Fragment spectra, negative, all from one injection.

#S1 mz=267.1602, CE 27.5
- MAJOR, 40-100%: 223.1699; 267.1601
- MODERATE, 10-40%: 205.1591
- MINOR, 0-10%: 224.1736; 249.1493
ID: Ion formula C15H23O4-; adduct and structure open.

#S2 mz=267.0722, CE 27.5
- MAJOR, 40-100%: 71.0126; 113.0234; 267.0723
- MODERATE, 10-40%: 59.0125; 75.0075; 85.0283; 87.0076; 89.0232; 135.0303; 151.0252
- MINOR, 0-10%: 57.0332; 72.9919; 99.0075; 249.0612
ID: Tentative composition C9H15O9-. The call may need more than this one scan.

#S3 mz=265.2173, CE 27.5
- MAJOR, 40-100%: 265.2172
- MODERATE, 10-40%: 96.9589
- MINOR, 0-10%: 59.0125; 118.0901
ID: Tentative composition C17H29O2-.

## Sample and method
Species named by the depositors: Cucurbita moschata
MS platform: Q Exactive
Title: Reference metabolome of Cucurbita moschata, several tissues, redundant spectra removed
